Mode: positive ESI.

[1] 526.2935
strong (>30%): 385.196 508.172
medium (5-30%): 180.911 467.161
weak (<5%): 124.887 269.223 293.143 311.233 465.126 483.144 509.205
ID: Tentative composition C30H36N7O2+. A better scan would help confirm this. Some main peaks are unassigned, so the spectrum may be mixed. RT 6.7 min.

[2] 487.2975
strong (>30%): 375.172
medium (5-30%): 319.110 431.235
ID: Tentatively CC(C)(C)c1cc2c(c(C(C)(C)C)c1)OP(=O)(O)Oc1c(cc(C(C)(C)C)cc1C(C)(C)C)C2 (C29H43O4P, [M+H]+). Likely class: Organic phosphoric acids and derivatives. RT 6.3 min.
Possible structures for C29H43O4P [M+H]+ (probability): 0.53 CC(C)(C)c1cc2c(c(C(C)(C)C)c1)OP(=O)(O)Oc1c(cc(C(C)(C)C)cc1C(C)(C)C)C2; 0.04 CC(C)(C)c1ccc2c(C(C)(C)C)c1Cc1c(C(C)(C)C)ccc(c1C(C)(C)C)OP(=O)(O)O2; 0.04 COP1(=O)Oc2c(cc(C(C)(C)C)cc2C(C)(C)C)-c2cc(C(C)(C)C)cc(C(C)(C)C)c2O1; 0.04 CC(C)(C)c1cc2c(c(C(C)(C)C)c1)Cc1c(cc(C(C)(C)C)cc1C(C)(C)C)OP(=O)(O)O2; 0.35 none of these
Peak formulas, by exact mass: 319.110: C17H20O4P+ (C12H24 lost); 375.172: C21H28O4P+ (C8H16 lost); 431.235: C25H36O4P+ (C4H8 lost)

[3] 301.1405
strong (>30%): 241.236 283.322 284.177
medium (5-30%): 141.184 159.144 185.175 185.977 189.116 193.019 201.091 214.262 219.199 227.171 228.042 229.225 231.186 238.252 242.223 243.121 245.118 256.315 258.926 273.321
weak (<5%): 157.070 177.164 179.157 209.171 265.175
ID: The ion is C16H22NaO4+. Another ion of the same compound would help confirm this. Some main peaks are unassigned, so the spectrum may be mixed. RT 5.3 min.

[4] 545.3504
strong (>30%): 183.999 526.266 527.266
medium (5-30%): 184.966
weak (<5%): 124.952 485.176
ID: Tentative composition C31H50N2O4P+. Another ion of the same compound would help confirm this. Some main peaks are unassigned, so the spectrum may be mixed. RT 6.4 min.

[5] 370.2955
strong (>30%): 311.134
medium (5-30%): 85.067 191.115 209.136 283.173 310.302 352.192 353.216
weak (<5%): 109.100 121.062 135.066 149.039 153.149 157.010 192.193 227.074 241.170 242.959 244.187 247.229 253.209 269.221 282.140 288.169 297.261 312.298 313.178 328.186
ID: The ion is C21H40NO4+. A better scan would help confirm this. Some main peaks are unassigned, so the spectrum may be mixed. RT 5.2 min.

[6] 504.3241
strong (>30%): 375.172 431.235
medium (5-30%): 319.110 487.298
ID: Tentative composition C29H47NO4P+. RT 6.2 min.
Possible structures for C29H43O4P [M+NH4]+ (probability): 0.47 CC(C)(C)c1cc2c(c(C(C)(C)C)c1)OP(=O)(O)Oc1c(cc(C(C)(C)C)cc1C(C)(C)C)C2; 0.53 none of these
Peak formulas, by exact mass: 319.110: C17H20O4P+ (C12H27N lost); 375.172: C21H28O4P+ (C8H19N lost); 431.235: C25H36O4P+ (C4H11N lost); 487.298: C29H44O4P+ (NH3 lost)

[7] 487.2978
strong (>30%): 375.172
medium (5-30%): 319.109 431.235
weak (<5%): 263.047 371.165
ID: Tentatively CC(C)(C)c1cc2c(c(C(C)(C)C)c1)OP(=O)(O)Oc1c(cc(C(C)(C)C)cc1C(C)(C)C)C2 (C29H43O4P, [M+H]+). Likely class: Organic phosphoric acids and derivatives. RT 5.8 min.
Possible structures for C29H43O4P [M+H]+ (probability): 0.53 CC(C)(C)c1cc2c(c(C(C)(C)C)c1)OP(=O)(O)Oc1c(cc(C(C)(C)C)cc1C(C)(C)C)C2; 0.04 CC(C)(C)c1ccc2c(C(C)(C)C)c1Cc1c(C(C)(C)C)ccc(c1C(C)(C)C)OP(=O)(O)O2; 0.04 COP1(=O)Oc2c(cc(C(C)(C)C)cc2C(C)(C)C)-c2cc(C(C)(C)C)cc(C(C)(C)C)c2O1; 0.04 CC(C)(C)c1cc2c(c(C(C)(C)C)c1)Cc1c(cc(C(C)(C)C)cc1C(C)(C)C)OP(=O)(O)O2; 0.35 none of these
Peak formulas, by exact mass: 319.109: C17H20O4P+ (C12H24 lost); 375.172: C21H28O4P+ (C8H16 lost); 431.235: C25H36O4P+ (C4H8 lost)

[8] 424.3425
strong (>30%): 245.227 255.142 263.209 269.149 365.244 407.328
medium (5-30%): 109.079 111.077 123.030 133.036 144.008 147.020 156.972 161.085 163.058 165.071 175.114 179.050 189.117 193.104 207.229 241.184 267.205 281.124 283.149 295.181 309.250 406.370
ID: Tentative composition C25H46NO4+. A better scan would help confirm this. Some main peaks are unassigned, so the spectrum may be mixed. RT 6.6 min.

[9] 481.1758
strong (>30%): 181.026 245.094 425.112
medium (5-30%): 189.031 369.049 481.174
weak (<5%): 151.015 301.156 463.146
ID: Neutral losses: C4H8 to 425.112. Tentative formulas, best first: C20H35O9P2+ 0.15. RT 5.3 min.

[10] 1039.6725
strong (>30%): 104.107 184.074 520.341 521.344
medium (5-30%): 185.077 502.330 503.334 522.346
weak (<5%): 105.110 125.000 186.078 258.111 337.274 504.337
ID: Tentative composition C52H101N2O14P2+. Likely class: Glycerophospholipids. RT 6.8 min.
Peak formulas, by exact mass: 104.107: C5H14NO+; 184.074: C5H15NO4P+

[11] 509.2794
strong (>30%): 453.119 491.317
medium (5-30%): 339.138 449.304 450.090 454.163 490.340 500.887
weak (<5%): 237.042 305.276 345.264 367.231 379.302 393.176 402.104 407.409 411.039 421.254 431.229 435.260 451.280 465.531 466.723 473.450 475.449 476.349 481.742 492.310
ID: Tentative composition C29H43NaO4P+. Another ion of the same compound would help confirm this. Some main peaks are unassigned, so the spectrum may be mixed. RT 6.3 min.

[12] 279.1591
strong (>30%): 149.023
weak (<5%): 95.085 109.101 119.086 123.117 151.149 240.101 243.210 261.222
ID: Tentatively Dibutyl phthalate, CCCCOC(=O)c1ccccc1C(=O)OCCCC or a related isomer (C16H22O4, [M+H]+). Likely class: Benzene and substituted derivatives. RT 6.1 min.
Possible structures for C16H22O4 [M+H]+ (probability): 0.52 Dibutyl phthalate, CCCCOC(=O)c1ccccc1C(=O)OCCCC; 0.07 Diisobutyl phthalate, CC(C)COC(=O)c1ccccc1C(=O)OCC(C)C; 0.05 MEHP, CCCCC(CC)COC(=O)c1ccccc1C(=O)O; 0.36 none of these
Peak formulas, by exact mass: 149.023: C8H5O3+ (C8H18O lost)

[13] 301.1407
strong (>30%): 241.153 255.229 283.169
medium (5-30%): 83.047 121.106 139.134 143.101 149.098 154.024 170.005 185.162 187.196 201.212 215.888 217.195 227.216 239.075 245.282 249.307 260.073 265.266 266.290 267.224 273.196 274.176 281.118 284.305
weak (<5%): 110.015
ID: The ion is C16H22NaO4+. Another ion of the same compound would help confirm this. Some main peaks are unassigned, so the spectrum may be mixed. RT 5.7 min.

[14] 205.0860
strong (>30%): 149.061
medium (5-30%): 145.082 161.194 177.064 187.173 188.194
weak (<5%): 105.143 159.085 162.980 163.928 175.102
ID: The ion is C12H13O3+. A better scan would help confirm this. RT 6.5 min.

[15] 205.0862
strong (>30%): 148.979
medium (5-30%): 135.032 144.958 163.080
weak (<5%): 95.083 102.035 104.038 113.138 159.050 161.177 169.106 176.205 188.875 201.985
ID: Tentative composition C12H13O3+. A better scan would help confirm this. Some main peaks are unassigned, so the spectrum may be mixed. RT 5.8 min.

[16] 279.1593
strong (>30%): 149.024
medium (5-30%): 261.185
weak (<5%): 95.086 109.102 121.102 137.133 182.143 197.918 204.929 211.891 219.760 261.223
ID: Tentatively Dibutyl phthalate, CCCCOC(=O)c1ccccc1C(=O)OCCCC or a related isomer (C16H22O4, [M+H]+). Likely class: Benzene and substituted derivatives. RT 5.7 min.
Possible structures for C16H22O4 [M+H]+ (probability): 0.51 Dibutyl phthalate, CCCCOC(=O)c1ccccc1C(=O)OCCCC; 0.07 Diisobutyl phthalate, CC(C)COC(=O)c1ccccc1C(=O)OCC(C)C; 0.05 MEHP, CCCCC(CC)COC(=O)c1ccccc1C(=O)O; 0.37 none of these
Peak formulas, by exact mass: 149.024: C8H5O3+ (C8H18O lost)

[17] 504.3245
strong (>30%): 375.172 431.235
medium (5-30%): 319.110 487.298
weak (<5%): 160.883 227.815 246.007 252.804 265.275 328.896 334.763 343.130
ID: Tentative composition C29H47NO4P+. RT 5.6 min.
Possible structures for C29H43O4P [M+NH4]+ (probability): 0.47 CC(C)(C)c1cc2c(c(C(C)(C)C)c1)OP(=O)(O)Oc1c(cc(C(C)(C)C)cc1C(C)(C)C)C2; 0.53 none of these
Peak formulas, by exact mass: 319.110: C17H20O4P+ (C12H27N lost); 375.172: C21H28O4P+ (C8H19N lost); 431.235: C25H36O4P+ (C4H11N lost); 487.298: C29H44O4P+ (NH3 lost)

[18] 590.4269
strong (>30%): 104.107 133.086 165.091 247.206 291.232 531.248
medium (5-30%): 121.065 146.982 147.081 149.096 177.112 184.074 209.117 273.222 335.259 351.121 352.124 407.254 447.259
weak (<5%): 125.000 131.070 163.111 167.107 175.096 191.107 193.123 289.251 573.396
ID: The ion is C31H60NO9+. Likely class: Phenol ethers. RT 6.7 min.
Peak formulas, by exact mass: 121.065: C8H9O+; 131.070: C6H11O3+; 147.081: C10H11O+; 149.096: C10H13O+; 165.091: C10H13O2+; 191.107: C12H15O2+; 209.117: C12H17O3+; 247.206: C17H27O+; 273.222: C19H29O+; 291.232: C19H31O2+; 447.259: C22H39O9+ (C9H21N lost)

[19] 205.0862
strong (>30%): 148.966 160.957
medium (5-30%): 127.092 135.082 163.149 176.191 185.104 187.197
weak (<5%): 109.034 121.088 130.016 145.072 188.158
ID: Tentative composition C12H13O3+. A better scan would help confirm this. Some main peaks are unassigned, so the spectrum may be mixed. RT 5.2 min.

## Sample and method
MS platform: LTQ Velos ETD
Preparation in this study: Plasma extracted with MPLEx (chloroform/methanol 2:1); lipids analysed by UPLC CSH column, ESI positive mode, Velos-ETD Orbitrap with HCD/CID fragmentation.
Method: LC-MS/MS lipidomics, positive mode
Run type: pooled QC
Title: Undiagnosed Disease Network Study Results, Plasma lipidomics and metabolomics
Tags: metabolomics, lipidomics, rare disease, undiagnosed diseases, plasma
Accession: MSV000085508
